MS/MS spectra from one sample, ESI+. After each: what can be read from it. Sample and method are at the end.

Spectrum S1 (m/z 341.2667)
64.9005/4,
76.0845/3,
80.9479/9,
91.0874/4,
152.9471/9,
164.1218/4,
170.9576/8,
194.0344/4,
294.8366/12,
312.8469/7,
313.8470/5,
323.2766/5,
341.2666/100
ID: Tentative composition C18H38NaO4+. This ion alone may not settle the call. CE 20.

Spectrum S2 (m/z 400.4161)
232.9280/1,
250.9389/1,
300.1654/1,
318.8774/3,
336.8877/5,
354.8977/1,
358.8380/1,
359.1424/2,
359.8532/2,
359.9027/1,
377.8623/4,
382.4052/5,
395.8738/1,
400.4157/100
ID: Tentative composition C25H54NO2+. This scan alone may not settle the call. CE 10.

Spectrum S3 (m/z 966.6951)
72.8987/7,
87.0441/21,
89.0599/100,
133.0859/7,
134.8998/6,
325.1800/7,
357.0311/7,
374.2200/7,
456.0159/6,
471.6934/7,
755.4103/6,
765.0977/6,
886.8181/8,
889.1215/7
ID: Tentative composition C47H100NO18+. This spectrum alone may not be enough to confirm it. CE 50.
Ranked candidates for C47H96O18 [M+NH4]+: CCCCCCCCCCCCCOCCOCCOCCOCCOCCOCCOCCOCCOCCOCCOCCOCCOCCOCCOCCOCCOCCO (19%); CC(C)CCCCCCCCCCOCCOCCOCCOCCOCCOCCOCCOCCOCCOCCOCCOCCOCCOCCOCCOCCOCCO (7%); something else (74%)
Annotated peaks: 357.0311 C10H13O14+; 325.1800 C21H25O3+; 133.0859 C6H13O3+; 89.0599 C4H9O2+; 87.0441 C4H7O2+

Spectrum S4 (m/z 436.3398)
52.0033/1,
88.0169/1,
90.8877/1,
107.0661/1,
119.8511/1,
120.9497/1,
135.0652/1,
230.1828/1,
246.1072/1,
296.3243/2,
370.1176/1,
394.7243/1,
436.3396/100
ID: Tentative composition C24H47NNaO4+. This ion alone may not settle the call. CE 20.

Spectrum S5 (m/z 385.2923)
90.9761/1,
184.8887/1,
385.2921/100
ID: Composition C20H42NaO5+; not identified further. This ion alone may not settle the call. CE 30.

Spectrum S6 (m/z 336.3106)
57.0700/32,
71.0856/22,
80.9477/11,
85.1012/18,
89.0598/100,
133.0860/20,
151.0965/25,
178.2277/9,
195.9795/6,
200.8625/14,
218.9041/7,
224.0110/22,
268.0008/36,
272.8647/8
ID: [M+NH4]+ of C18H38O4; a weak lead is Triethylene Glycol Monododecyl Ether, CCCCCCCCCCCCOCCOCCOCCO or something close to it. CE 30.
Ranked candidates for C18H38O4 [M+NH4]+: Triethylene Glycol Monododecyl Ether, CCCCCCCCCCCCOCCOCCOCCO (43%); something else (57%)
Annotated peaks: 151.0965 C6H15O4+; 85.1012 C6H13+; 71.0856 C5H11+; 57.0700 C4H9+

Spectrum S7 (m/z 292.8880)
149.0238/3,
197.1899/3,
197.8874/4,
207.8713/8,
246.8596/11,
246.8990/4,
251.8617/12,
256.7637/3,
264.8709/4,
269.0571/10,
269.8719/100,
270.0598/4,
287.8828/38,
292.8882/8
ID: Likely inorganic or metal-containing ion. CE 15.

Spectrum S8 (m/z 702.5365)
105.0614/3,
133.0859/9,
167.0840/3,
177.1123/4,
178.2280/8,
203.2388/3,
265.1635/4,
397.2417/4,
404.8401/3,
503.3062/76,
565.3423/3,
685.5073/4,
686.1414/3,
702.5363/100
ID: Tentative composition C35H76NO12+. This scan alone may not settle the call. CE 10.
Annotated peaks: 702.5363 C35H76NO12+ precursor; 503.3062 C22H47O12+; 177.1123 C8H17O4+; 133.0859 C6H13O3+

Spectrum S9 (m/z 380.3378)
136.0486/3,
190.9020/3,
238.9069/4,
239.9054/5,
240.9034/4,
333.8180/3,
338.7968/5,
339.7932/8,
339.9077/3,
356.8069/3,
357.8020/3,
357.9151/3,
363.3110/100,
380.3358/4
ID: [M+NH4]+ of C20H42O5; a weak lead is 3,6,9,12-Tetraoxatetracosan-1-ol, CCCCCCCCCCCCOCCOCCOCCOCCO or something close to it. Likely class: Organooxygen compounds. This scan alone may not settle the call. CE 10.
Ranked candidates for C20H42O5 [M+NH4]+: 3,6,9,12-Tetraoxatetracosan-1-ol, CCCCCCCCCCCCOCCOCCOCCOCCO (63%); something else (37%)
Annotated peaks: 380.3358 C20H46NO5+ precursor; 363.3110 C20H43O5+ (loss of NH3)

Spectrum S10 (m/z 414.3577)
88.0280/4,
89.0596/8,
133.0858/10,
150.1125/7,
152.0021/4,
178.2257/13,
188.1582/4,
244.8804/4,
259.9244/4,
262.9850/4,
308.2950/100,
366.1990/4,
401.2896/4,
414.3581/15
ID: Tentative composition C24H48NO4+. CE 20.
Annotated peaks: 414.3581 C24H48NO4+ precursor; 308.2950 C20H38NO+; 150.1125 C6H16NO3+

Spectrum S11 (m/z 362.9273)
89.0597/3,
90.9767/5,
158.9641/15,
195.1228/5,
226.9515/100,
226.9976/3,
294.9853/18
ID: Likely inorganic or metal-containing ion. CE 10.

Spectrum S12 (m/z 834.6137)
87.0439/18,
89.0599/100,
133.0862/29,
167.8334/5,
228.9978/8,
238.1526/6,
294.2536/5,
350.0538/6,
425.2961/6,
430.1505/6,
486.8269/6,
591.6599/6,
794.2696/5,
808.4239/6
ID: Fragments with one fitting formula: 133.0862 C6H13O3+, 89.0599 C4H9O2+, 87.0439 C4H7O2+. Possible markers: 133.0862 (polyethylene glycol unit), 89.0599 (polyethylene glycol unit). CE 40.

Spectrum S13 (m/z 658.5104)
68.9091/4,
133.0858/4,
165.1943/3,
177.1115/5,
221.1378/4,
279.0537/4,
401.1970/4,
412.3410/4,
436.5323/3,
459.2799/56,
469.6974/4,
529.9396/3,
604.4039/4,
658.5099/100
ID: Likely formula C33H68O11 ([M+NH4]+, ion C33H72NO11+). Likely class: Organooxygen compounds. This scan alone may not settle the call. CE 10.
Ranked candidates for C33H68O11 [M+NH4]+: C13-Alcohol-10-ethoxylate, CCCCCCCCCCCCCOCCOCCOCCOCCOCCOCCOCCOCCOCCOCCO (36%); CC(C)CCCCCCCCCCOCCOCCOCCOCCOCCOCCOCCOCCOCCOCCO (6%); something else (58%)
Annotated peaks: 658.5099 C33H72NO11+ precursor; 459.2799 C20H43O11+; 221.1378 C10H21O5+; 177.1115 C8H17O4+; 133.0858 C6H13O3+

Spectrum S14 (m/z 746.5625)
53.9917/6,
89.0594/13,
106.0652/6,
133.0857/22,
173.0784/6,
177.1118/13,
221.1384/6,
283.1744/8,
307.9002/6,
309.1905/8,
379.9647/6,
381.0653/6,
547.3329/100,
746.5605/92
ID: Tentative composition C37H80NO13+. CE 10.
Annotated peaks: 746.5605 C37H80NO13+ precursor; 547.3329 C24H51O13+; 309.1905 C14H29O7+; 221.1384 C10H21O5+; 177.1118 C8H17O4+; 133.0857 C6H13O3+; 89.0594 C4H9O2+

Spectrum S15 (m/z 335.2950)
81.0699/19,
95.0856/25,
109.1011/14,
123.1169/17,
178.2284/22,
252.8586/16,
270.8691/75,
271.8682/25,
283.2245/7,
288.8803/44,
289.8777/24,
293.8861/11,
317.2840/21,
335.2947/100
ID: Tentative composition C22H39O2+. Some main peaks are unassigned, so the spectrum may be mixed. CE 20.

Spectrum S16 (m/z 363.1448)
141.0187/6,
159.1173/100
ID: Tentative composition C19H23O7+. CE 25.
Annotated peaks: 159.1173 C12H15+; 141.0187 C6H5O4+

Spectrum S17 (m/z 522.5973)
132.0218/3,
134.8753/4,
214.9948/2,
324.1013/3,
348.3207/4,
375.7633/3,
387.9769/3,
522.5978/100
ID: Tentative composition C36H76N+. CE 10.

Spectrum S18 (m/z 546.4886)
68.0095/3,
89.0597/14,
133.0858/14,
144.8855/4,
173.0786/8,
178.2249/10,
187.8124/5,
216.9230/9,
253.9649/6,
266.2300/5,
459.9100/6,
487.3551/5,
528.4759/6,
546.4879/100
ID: Tentative composition C35H64NO3+. CE 25.

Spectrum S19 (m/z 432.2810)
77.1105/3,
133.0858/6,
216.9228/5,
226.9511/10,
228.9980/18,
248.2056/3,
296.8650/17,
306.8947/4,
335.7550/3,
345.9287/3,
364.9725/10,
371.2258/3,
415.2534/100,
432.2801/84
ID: Likely Nonaethylene glycol, OCCOCCOCCOCCOCCOCCOCCOCCOCCO (C18H38O10, [M+NH4]+). Likely class: Organooxygen compounds. This scan alone may not settle the call. CE 10.
Ranked candidates for C18H38O10 [M+NH4]+: Nonaethylene glycol, OCCOCCOCCOCCOCCOCCOCCOCCOCCO (71%); something else (29%)
Annotated peaks: 432.2801 C18H42NO10+ precursor; 415.2534 C18H39O10+ (loss of NH3); 133.0858 C6H13O3+ (piece *CCOCCOCCO)

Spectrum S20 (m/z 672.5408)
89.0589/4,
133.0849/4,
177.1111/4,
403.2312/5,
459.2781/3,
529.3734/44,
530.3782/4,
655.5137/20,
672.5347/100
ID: Neutral losses: NH3 to 655.5137. CE 10.

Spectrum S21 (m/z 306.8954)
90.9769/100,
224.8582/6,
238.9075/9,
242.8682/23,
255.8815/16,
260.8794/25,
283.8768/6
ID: Likely inorganic or metal-containing ion. CE 20.

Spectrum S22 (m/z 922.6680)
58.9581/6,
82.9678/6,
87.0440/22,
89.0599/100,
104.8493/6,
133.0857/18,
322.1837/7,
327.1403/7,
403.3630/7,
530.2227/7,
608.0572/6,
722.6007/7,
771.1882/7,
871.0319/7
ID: Fragments with one fitting formula: 133.0857 C6H13O3+, 89.0599 C4H9O2+, 87.0440 C4H7O2+. Possible markers: 133.0857 (polyethylene glycol unit), 89.0599 (polyethylene glycol unit). CE 40.

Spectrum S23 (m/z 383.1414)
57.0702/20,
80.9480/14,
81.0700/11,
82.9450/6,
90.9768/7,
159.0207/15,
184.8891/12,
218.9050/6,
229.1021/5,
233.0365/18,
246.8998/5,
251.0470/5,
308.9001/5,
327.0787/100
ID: Neutral losses: C4H8 to 327.0787. Fragments with one fitting formula: 81.0700 C6H9+, 57.0702 C4H9+. Ranked ion formulas (unconfirmed): C23H24ClO3+ (score 0.26, explains 53%). CE 40.

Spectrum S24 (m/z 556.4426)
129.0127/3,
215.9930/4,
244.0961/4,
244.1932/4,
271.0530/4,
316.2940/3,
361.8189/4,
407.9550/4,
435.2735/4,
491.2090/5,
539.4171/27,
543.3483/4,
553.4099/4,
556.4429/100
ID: Composition C28H62NO9+; not identified further. This scan alone may not settle the call. CE 10.

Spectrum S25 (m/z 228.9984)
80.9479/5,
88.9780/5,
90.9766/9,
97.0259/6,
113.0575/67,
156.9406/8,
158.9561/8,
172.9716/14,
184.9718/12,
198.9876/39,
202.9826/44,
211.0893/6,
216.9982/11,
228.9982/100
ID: Likely inorganic or metal-containing ion. May be an in-source fragment. CE 30.

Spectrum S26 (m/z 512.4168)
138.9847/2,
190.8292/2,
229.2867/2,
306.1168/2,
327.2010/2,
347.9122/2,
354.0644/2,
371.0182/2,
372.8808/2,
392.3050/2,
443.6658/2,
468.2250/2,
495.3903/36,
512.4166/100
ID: [M+NH4]+ of C26H54O8; a weak lead is Dodecylheptaglycol, CCCCCCCCCCCCOCCOCCOCCOCCOCCOCCOCCO or something close to it. Likely class: Organooxygen compounds. This scan alone may not settle the call. CE 10.
Ranked candidates for C26H54O8 [M+NH4]+: Dodecylheptaglycol, CCCCCCCCCCCCOCCOCCOCCOCCOCCOCCOCCO (68%); something else (32%)
Annotated peaks: 512.4166 C26H58NO8+ precursor; 495.3903 C26H55O8+ (loss of NH3); 327.2010 C14H31O8+

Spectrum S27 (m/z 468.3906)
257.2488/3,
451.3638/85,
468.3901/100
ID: [M+NH4]+ of C24H50O7; a weak lead is Hexaethylene glycol monododecyl ether, CCCCCCCCCCCCOCCOCCOCCOCCOCCOCCO or something close to it. This scan alone may not settle the call. CE 10.
Ranked candidates for C24H50O7 [M+NH4]+: Hexaethylene glycol monododecyl ether, CCCCCCCCCCCCOCCOCCOCCOCCOCCOCCO (53%); something else (47%)
Annotated peaks: 468.3901 C24H54NO7+ precursor; 451.3638 C24H51O7+ (loss of NH3)

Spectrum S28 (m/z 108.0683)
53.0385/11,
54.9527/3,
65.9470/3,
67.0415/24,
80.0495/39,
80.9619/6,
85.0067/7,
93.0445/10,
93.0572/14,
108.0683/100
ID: Fragments with one fitting formula: 93.0445 C5H5N2+, 80.0495 C5H6N+, 53.0385 C4H5+. CE 20.

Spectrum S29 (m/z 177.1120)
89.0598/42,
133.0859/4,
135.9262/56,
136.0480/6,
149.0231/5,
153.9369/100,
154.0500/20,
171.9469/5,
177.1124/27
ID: Composition C8H17O4+; not identified further. May be an in-source fragment. Some main peaks are unassigned, so the spectrum may be mixed. CE 15.

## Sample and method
Organism listed for the study: Homo sapiens
Project: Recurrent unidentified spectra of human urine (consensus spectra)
